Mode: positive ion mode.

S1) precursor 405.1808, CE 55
BIG PEAKS (above 50% of base peak): 179.086 [C14H11+],178.078 [C14H10+•]
MID-SIZE PEAKS (15-50%): 304.866,165.070 [C13H9+],180.089,120.081 [C8H10N+]
SMALL PEAKS (below 15%): 181.093,115.989,266.996,81.071 [C6H9+],81.063,63.092
Annotation: [M+NH4]+ of C24H21NO4; best candidate, uncertain: Fmoc-phenylalanine, O=C(NC(Cc1ccccc1)C(=O)O)OCC1c2ccccc2-c2ccccc21. RT = 10.1 min.
Ranked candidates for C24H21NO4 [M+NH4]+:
- Fmoc-phenylalanine, O=C(NC(Cc1ccccc1)C(=O)O)OCC1c2ccccc2-c2ccccc21 0.65
- not listed 0.35

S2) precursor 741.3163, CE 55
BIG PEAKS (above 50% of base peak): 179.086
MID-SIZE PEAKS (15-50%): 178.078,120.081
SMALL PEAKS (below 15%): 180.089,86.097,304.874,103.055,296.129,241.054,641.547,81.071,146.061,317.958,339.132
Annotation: Fragments with one fitting formula: 120.081 C8H10N+, 86.097 C5H12N+. RT = 10.1 min

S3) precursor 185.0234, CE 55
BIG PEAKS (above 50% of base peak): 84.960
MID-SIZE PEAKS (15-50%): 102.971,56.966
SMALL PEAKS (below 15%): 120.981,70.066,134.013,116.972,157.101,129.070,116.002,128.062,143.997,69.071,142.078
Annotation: Likely inorganic or metal-containing ion. RT = 10.2 min

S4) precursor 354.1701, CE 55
BIG PEAKS (above 50% of base peak): 179.086 [C14H11+ (C7H13NO4 lost)],178.078 [C14H10+•]
SMALL PEAKS (below 15%): 86.097 [C5H12N+],180.089,304.877,61.057,80.978,54.057,155.043,313.391,256.929,302.966,72.101,163.907
Annotation: Composition C21H24NO4+; not identified further. A better scan would help confirm this. RT = 10.2 min

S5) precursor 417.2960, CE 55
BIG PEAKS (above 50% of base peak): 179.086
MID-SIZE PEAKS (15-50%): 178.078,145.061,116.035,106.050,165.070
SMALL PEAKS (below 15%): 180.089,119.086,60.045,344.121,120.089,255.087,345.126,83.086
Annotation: Fragments with one fitting formula: 119.086 C9H11+, 116.035 C4H6NO3+, 106.050 C3H8NO3+, 83.086 C6H11+. RT = 10.2 min

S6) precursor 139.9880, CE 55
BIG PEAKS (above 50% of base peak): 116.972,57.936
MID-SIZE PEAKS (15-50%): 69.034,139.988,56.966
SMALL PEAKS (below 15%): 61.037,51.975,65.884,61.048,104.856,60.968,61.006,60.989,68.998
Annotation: Likely inorganic or metal-containing ion. A better scan would help confirm this. RT = 10.2 min

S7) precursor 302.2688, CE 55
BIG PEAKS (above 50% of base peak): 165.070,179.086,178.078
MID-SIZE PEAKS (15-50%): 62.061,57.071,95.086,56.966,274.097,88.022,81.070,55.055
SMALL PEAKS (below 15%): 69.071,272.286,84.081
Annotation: Tentative composition C17H36NO3+. RT = 10.2 min

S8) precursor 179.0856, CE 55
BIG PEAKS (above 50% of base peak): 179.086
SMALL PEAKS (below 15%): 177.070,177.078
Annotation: Composition C14H11+; not identified further. RT = 10.2 min

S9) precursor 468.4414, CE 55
BIG PEAKS (above 50% of base peak): 311.295,102.092 [C5H12NO+]
MID-SIZE PEAKS (15-50%): 62.061 [C2H8NO+],179.086,85.065 [C5H9O+],84.081 [C5H10N+],57.071 [C4H9+],178.078
SMALL PEAKS (below 15%): 81.071 [C6H9+],368.352,180.089,312.298,71.086 [C5H11+],95.086 [C7H11+]
Annotation: C29H58NO3+; most likely C29H57NO3 as [M+H]+. No structure assigned. RT = 10.2 min

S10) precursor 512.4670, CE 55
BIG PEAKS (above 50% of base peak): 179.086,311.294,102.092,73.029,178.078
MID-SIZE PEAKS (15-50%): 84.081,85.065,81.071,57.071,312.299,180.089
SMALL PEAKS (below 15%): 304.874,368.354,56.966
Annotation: Tentative composition C31H62NO4+. RT = 10.2 min

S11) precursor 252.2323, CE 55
BIG PEAKS (above 50% of base peak): 252.232 [C16H30NO+ (precursor)],206.066
MID-SIZE PEAKS (15-50%): 56.966,112.076 [C6H10NO+ (C10H20 lost)],179.086,96.045 [C5H6NO+ (C11H24 lost)],69.071 [C5H9+ (C11H21NO lost)],178.078,81.071 [C6H9+ (C10H21NO lost)],202.972
SMALL PEAKS (below 15%): 55.055 [C4H7+ (C12H23NO lost)],160.065,57.071 [C4H9+ (C12H21NO lost)],109.065 [C7H9O+ (C9H21N lost)]
Annotation: Composition C16H30NO+; not identified further. A better scan would help confirm this. RT = 10.2 min

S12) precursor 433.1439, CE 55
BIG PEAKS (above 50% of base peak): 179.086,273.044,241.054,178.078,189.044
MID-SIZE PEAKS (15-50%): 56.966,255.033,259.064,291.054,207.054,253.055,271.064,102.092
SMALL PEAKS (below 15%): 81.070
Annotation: Fragments with one fitting formula: 102.092 C5H12NO+, 81.070 C6H9+. RT = 10.2 min

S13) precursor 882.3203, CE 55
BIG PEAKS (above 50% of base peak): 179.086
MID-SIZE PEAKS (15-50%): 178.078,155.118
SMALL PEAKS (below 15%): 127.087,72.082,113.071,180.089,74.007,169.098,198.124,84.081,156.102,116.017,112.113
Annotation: Fragments with one fitting formula: 169.098 C8H13N2O2+, 127.087 C6H11N2O+, 113.071 C5H9N2O+, 72.082 C4H10N+. RT = 10.2 min

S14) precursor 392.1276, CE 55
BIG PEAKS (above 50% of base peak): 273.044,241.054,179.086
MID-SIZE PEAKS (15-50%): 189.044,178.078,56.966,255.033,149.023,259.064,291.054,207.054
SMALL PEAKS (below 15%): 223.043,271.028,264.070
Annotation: Tentative composition C21H23KNO4+. Much of the strong signal is not assigned to this ion. RT = 10.2 min

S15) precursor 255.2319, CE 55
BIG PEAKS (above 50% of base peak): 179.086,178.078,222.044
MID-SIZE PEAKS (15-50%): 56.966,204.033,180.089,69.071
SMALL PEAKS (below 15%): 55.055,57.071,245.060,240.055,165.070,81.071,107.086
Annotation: Composition C16H31O2+; not identified further. Much of the strong signal is not assigned to this ion. RT = 10.2 min

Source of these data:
Organism or sample type: Bacteroides fragilis
MS platform: Thermo Q-Exactive HF
Material: microbial cells
Method: Fmoc-derivatization-LC-HRMS
Treatment: 13C-labelled inulin tracer
Strain: ATCC 25285
Time: 24 h
Data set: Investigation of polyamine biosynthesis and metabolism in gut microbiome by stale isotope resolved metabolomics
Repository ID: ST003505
